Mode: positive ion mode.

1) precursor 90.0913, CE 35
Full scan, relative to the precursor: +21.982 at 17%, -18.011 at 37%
72.0807 100 C4H10N+ loss of H2O
90.0913 68 C4H12NO+ (precursor)
70.0650 12
57.0574 5
71.0847 4
73.0284 3
86.9913 3
Which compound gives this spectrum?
Tentatively Dimethylethanolamine, CN(C)CCO or a related isomer (C4H11NO, [M+H]+). It comes off at 368 s.
Structure candidates for C4H11NO [M+H]+, most likely first: 0.45 Dimethylethanolamine, CN(C)CCO; 0.55 not listed

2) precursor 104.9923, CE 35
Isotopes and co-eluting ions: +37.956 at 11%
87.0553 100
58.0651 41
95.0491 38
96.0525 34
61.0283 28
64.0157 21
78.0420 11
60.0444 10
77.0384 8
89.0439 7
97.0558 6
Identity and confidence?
No annotation. It comes off at 370 s.

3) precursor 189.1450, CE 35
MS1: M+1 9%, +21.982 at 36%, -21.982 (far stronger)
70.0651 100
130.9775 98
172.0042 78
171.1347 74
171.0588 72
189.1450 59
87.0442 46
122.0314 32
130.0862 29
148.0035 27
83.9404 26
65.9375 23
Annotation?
Neutral losses: H2O to 171.1347. It comes off at 370 s.

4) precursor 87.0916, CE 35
87.0917 100 C4H11N2+ (precursor)
59.0604 10 C2H7N2+ loss of C2H4
70.0652 6 C4H8N+ loss of NH3
60.0444 5
66.0543 2
What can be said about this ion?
Ion C4H11N2+, likely [M+H]+ of C4H10N2; structure open. The spectrum may be mixed. It comes off at 371 s.
Structure candidates for C4H10N2 [M+H]+, most likely first: 0.23 Piperazine, C1CNCCN1; 0.05 2-methylazetidin-2-amine, CC1(N)CCN1; 0.04 pyrrolidin-3-amine, NC1CCNC1; 0.68 not listed

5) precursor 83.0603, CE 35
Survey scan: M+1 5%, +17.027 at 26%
83.0602 100 C4H7N2+ (precursor)
56.0494 7 C3H6N+ loss of HCN
77.9286 2
61.9040 1
51.9345 1
Best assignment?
Ion C4H7N2+, likely [M+H]+ of C4H6N2; structure open. It comes off at 372 s.
Structure candidates for C4H6N2 [M+H]+, most likely first: 0.41 Fomepizole, Cc1cn[nH]c1; 0.14 1-Methylimidazole, Cn1ccnc1; 0.05 4-methylimidazole, Cc1cnc[nH]1; 0.40 not listed

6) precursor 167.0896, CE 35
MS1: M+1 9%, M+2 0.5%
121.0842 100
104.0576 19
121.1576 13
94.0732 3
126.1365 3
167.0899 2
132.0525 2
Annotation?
Composition C9H12NO2+; not identified further. The selected precursor is its M+1 isotope peak. It comes off at 372 s.

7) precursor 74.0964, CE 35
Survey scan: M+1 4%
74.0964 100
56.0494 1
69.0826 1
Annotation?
Tentative composition C4H12N+. This scan alone may not settle the call. It comes off at 372 s.

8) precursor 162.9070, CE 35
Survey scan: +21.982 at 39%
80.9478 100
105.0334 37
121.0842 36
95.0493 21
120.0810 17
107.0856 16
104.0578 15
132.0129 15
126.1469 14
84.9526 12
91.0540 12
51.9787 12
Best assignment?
No annotation. It comes off at 373 s.

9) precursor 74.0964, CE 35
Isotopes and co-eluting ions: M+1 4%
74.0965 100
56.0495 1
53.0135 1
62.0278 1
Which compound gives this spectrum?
Composition C4H12N+; not identified further. Possibly formed in the source. It comes off at 377 s.

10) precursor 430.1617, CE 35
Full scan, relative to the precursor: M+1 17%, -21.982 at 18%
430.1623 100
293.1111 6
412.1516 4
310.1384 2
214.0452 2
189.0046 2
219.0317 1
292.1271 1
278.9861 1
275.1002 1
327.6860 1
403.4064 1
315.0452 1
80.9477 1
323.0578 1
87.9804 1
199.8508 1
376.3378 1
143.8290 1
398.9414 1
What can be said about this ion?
Neutral losses: H2O to 412.1516. Candidate ion formulas, none certain: C16H29N3NaO7S+ (57% of fragment height). It comes off at 378 s.

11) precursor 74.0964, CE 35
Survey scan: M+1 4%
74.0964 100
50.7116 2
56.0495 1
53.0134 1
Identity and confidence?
Tentative composition C4H12N+. This scan alone may not settle the call. It comes off at 381 s.

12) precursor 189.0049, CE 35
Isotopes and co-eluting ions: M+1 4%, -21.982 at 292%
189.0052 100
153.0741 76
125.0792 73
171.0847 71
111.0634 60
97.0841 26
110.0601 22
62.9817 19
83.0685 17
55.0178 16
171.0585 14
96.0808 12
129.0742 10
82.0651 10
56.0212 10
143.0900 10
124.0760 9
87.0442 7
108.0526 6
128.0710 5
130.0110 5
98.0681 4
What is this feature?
Low-mass fragments fit 55.0178 C3H3O+. It comes off at 382 s.

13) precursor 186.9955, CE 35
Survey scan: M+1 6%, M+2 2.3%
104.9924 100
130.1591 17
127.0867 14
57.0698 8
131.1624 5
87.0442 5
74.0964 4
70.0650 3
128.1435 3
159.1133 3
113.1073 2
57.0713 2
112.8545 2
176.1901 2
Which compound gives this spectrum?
No confident match or formula. It comes off at 383 s.

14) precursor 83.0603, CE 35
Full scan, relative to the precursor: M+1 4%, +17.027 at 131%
83.0604 100 C4H7N2+ (precursor)
56.0495 10 C3H6N+ loss of HCN
50.7116 2
64.6422 2
51.7109 2
Identity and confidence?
Composition C4H7N2+; not identified further. This scan alone may not settle the call. It comes off at 383 s.
Structure candidates for C4H6N2 [M+H]+, most likely first: 0.14 Fomepizole, Cc1cn[nH]c1; 0.04 1-Methylimidazole, Cn1ccnc1; 0.82 not listed

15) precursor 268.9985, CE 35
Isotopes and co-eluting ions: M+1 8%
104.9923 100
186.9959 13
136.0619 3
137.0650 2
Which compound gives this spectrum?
Probably not a sample metabolite as such: salt cluster ion, C6H9O6Na4+. It comes off at 383 s.

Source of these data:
Source: Homo sapiens
MS platform: Thermo Orbitrap Fusion Lumos Tribrid
Clinical group: leukemia
Method: HILIC positive mode
Material: pre-infusion CD19 CAR-T cells
Sample: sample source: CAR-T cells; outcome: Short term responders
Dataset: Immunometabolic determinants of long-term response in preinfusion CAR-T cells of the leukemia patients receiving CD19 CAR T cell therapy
